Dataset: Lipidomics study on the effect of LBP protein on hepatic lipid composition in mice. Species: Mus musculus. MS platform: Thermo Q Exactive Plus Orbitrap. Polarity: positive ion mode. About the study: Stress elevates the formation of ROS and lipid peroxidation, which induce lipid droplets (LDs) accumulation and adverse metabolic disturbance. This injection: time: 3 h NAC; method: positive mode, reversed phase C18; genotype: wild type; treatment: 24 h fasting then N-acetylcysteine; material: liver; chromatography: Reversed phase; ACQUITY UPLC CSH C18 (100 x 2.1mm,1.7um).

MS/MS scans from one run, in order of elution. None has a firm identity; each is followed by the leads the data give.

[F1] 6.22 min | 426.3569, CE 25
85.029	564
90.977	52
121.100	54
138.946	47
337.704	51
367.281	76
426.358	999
Fragments with one fitting formula: 85.029 C4H5O2+. Tentative formulas, best first: C25H48NO4+ (score 0.49, explains 39%).

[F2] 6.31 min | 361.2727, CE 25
79.055	553	C6H7+
81.070	713	C6H9+
93.070	522	C7H9+
107.086	465	C8H11+
119.086	563	C9H11+
129.054	547	C6H9O3+
210.855	364
301.247	436
306.889	508
361.275	999	precursor
C23H37O3+; most likely C23H36O3 as [M+H]+. No structure assigned. Confidence 0.80.
Ranked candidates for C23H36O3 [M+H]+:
- Drostanolone propionate, CCC(=O)OC1CCC2C3CCC4CC(=O)C(C)CC4(C)C3CCC12C 46%
- CC(=O)OC1CCC2C3CCC4CC(C(C)=O)CCC4(C)C3CCC12C 6%
- CCC1CCC2C3CCC4CC(OC(C)=O)CCC4(C)C3C(=O)CC12C 6%
- CC(=O)OC(C)C1CCC2C3CCC4CC(=O)CCC4(C)C3CCC12C 4%
- other 38%

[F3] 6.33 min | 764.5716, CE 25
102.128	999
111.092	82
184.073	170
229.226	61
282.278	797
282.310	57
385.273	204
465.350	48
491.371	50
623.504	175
Fragments with one fitting formula: 111.092 C6H11N2+, 102.128 C6H16N+. The spectrum may be mixed.

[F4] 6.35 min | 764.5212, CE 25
91.054	37
95.086	39
102.128	999	C6H16N+
184.073	145	C9H12O4+•
282.278	896
301.214	73
385.272	240	C18H42O6P+
491.371	69
575.502	60	C37H67O4+
623.502	169
Ion formula probably C43H75NO8P+. Confidence 0.77.

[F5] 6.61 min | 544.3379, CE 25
86.097	44	C5H12N+
104.107	144	C5H14NO+
184.073	999	C5H15NO4P+
227.869	37
301.228	36
339.289	37
485.261	83
544.340	83	precursor
Probably LPC 20:4, C28H50NO7P, as [M+H]+. Confidence 0.88.

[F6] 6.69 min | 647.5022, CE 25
79.055	173	C6H7+
81.070	372	C6H9+
91.055	233	C7H7+
93.070	215	C7H9+
95.086	280	C7H11+
105.070	154	C8H9+
109.101	142	C8H13+
119.086	153	C9H11+
131.085	134	C10H11+
647.507	999	precursor
C43H67O4+; most likely C43H68O5 as [M+H-H2O]+. No structure assigned. Confidence 0.86.

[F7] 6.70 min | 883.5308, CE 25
81.070	148	C6H9+
91.054	124	C7H7+
93.070	92	C7H9+
95.086	154	C7H11+
119.086	86	C9H11+
133.101	92	C10H13+
203.178	108
337.273	652	C21H37O3+
623.502	999
698.522	123
C47H80O13P+; most likely C47H79O13P as [M+H]+. No structure assigned. Likely class: Glycerophospholipids. Confidence 0.94.

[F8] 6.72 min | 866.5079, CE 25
86.097	286	C5H12N+
162.955	379	C2H5KO4P+
184.073	999
228.826	45
337.273	114	C21H37O3+
387.287	57
649.510	73
683.446	175
807.435	742	C45H69KO8P+ (loss of C3H9N)
866.501	426
Probably PC 40:9, C48H78NO8P, as [M+K]+. Another ion of the same compound would help confirm this. Confidence 0.79.

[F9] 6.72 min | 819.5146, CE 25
81.070	140	C6H9+
91.054	109	C7H7+
93.070	125	C7H9+
95.086	169	C7H11+
105.070	104	C8H9+
131.085	107	C10H11+
184.073	289	C9H12O4+•
301.224	115
337.273	295	C21H37O3+
647.502	999
Ion formula probably C46H76O10P+. Confidence 0.76.

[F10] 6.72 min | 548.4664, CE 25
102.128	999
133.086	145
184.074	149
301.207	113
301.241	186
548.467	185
Fragments with one fitting formula: 133.086 C6H13O3+, 102.128 C6H16N+. Tentative formulas, best first: C34H62NO4+ (score 0.86, explains 87%).

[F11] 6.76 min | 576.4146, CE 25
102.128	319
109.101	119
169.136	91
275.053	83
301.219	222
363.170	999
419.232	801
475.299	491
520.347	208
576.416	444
Fragments with one fitting formula: 109.101 C8H13+, 102.128 C6H16N+.

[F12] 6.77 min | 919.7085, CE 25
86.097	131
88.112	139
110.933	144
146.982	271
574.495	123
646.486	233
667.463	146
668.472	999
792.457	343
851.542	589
Fragments with one fitting formula: 88.112 C5H14N+, 86.097 C5H12N+.

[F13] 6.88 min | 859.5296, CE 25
81.070	95	C6H9+
93.070	45	C7H9+
95.086	109	C7H11+
109.101	63	C8H13+
123.116	46	C9H15+
263.236	80	C18H31O+
337.274	41	C21H37O3+
503.185	47
599.502	999	C39H67O4+
674.516	54
A weak lead: PI 36:4, C45H79O13P, [M+H]+. Confidence 0.69.

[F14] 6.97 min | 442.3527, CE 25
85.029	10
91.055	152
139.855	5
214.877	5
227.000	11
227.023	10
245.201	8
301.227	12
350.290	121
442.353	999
Fragments with one fitting formula: 91.055 C7H7+, 85.029 C4H5O2+. Possible markers: 91.055 (benzyl or tropylium). Tentative formulas, best first: C25H48NO5+ (score 0.40, explains 61%).

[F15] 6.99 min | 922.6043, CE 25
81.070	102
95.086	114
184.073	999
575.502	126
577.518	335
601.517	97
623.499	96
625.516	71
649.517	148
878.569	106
Fragments with one fitting formula: 95.086 C7H11+, 81.070 C6H9+.

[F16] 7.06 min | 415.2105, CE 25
119.086	999	C9H11+
229.140	31
Ion formula probably C24H31O6+. Confidence 0.53.
Ranked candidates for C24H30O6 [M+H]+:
- Dimethyldibenzylidene sorbitol, Cc1ccc(C2OC3COC(c4ccc(C)c(C)c4)OC3C(C(O)CO)O2)cc1C 22%
- CCc1ccc(C2OC3COC(c4ccc(CC)cc4)OC3C(C(O)CO)O2)cc1 4%
- other 74%

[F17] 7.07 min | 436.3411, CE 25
91.055	215	C7H7+
99.074	203
110.931	219
133.949	211
149.023	999	C8H5O3+
167.034	209	C8H7O4+
172.955	208
Ion formula probably C26H46NO4+. Confidence 0.77.
Ranked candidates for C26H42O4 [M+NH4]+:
- Dinonyl phthalate, CCCCCCCCCOC(=O)c1ccccc1C(=O)OCCCCCCCCC 16%
- 2-octadecoxycarbonylbenzoic acid, CCCCCCCCCCCCCCCCCCOC(=O)c1ccccc1C(=O)O 9%
- Octyl decyl phthalate, CCCCCCCCCCOC(=O)c1ccccc1C(=O)OCCCCCCCC 5%
- other 70%

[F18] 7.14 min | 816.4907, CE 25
81.070	44	C6H9+
86.097	135	C5H12N+
162.955	210	C2H5KO4P+
184.073	999	C5H15NO4P+
198.974	65
337.273	74
599.502	640	C39H67O4+
633.423	49
757.418	350
816.483	268
Probably PC 36:6, C44H76NO8P, as [M+K]+. Another ion of the same compound would help confirm this. Confidence 0.76.

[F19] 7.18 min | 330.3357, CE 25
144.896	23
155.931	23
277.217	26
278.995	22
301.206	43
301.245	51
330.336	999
Ion formula probably C20H44NO2+.

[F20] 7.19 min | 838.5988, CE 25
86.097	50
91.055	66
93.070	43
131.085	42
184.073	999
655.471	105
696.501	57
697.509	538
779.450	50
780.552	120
Fragments with one fitting formula: 91.055 C7H7+, 86.097 C5H12N+.

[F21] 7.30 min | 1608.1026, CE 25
86.097	50	C5H12N+
184.073	999	C5H15NO4P+
185.076	54
804.553	116
805.555	114
Probably PC 38:7, C46H78NO8P, as [2M+H]+. Another ion of the same compound would help confirm this. Confidence 0.85.

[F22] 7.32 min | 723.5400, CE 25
86.097	137	C5H12N+
146.981	119	C2H5NaO4P+
540.474	999	C34H63NNaO2+
664.467	701	C36H68NNaO6P+ (loss of C3H9N)
723.540	315	precursor
A weak lead: SM 34:2;O2, C39H77N2O6P, [M+Na]+. Confidence 0.55.

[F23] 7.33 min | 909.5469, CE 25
81.070	92	C6H9+
91.055	77	C7H7+
93.070	80	C7H9+
95.086	98	C7H11+
109.101	57	C8H13+
121.101	75	C9H13+
131.085	65	C10H11+
265.251	58
339.288	199
649.518	999
C49H82O13P+; most likely C49H81O13P as [M+H]+. No structure assigned. Confidence 0.75.

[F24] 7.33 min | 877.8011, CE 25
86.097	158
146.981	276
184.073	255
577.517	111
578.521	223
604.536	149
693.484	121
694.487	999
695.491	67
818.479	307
Ion formula C55H106NO6+; adduct and structure open. What was isolated is the M+1 isotope of that ion. The spectrum may be mixed.

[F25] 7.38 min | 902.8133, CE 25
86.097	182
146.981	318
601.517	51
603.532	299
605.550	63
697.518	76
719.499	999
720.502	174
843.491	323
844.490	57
Ion formula C57H108NO6+; adduct and structure open. A better scan would help confirm this. Some main peaks are unassigned, so the spectrum may be mixed. The spectrum may be mixed.

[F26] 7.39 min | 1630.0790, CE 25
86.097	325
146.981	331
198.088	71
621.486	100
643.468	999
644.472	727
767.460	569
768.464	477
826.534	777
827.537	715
Ion formula C92H156N2NaO16P2+; adduct and structure open. Another ion of the same compound would help confirm this. Some main peaks are unassigned, so the spectrum may be mixed.

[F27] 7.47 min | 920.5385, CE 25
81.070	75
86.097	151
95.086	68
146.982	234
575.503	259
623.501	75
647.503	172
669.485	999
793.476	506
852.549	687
Fragments with one fitting formula: 95.086 C7H11+, 86.097 C5H12N+, 81.070 C6H9+. Possible markers: 86.097 (leucine or isoleucine immonium).

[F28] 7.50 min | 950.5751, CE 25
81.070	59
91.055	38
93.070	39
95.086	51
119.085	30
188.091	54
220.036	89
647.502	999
Fragments with one fitting formula: 95.086 C7H11+, 81.070 C6H9+.

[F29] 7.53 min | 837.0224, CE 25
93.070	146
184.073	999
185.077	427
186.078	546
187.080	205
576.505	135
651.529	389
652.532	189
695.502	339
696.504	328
Fragments with one fitting formula: 93.070 C7H9+.

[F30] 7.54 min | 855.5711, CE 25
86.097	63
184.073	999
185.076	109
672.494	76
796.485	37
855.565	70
Probably PC 42:10, C50H80NO8P, as [M+H]+. What was isolated is the M+1 isotope of that ion. Confidence 0.90.

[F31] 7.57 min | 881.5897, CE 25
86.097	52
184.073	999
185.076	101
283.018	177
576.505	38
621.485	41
Ion formula probably C52H83NO8P+. What was isolated is the M+1 isotope of that ion. Confidence 0.72.

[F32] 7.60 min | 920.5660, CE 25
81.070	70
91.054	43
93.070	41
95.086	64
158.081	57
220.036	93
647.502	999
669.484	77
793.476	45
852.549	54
Fragments with one fitting formula: 95.086 C7H11+, 81.070 C6H9+.

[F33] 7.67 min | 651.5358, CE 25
79.055	113	C6H7+
81.070	213	C6H9+
83.086	119	C6H11+
91.054	164	C7H7+
93.070	127	C7H9+
95.086	218	C7H11+
109.101	131	C8H13+
121.101	124	C9H13+
135.117	123	C10H15+
651.534	999	precursor
C43H71O4+; most likely C43H72O5 as [M+H-H2O]+. No structure assigned. Likely class: Glycerolipids. Confidence 0.88.

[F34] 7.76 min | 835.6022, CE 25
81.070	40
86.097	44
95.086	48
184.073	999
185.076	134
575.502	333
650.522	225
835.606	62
[M+H]+ of PC 40:6, C48H84NO8P. What was isolated is the M+1 isotope of that ion. Confidence 0.91.
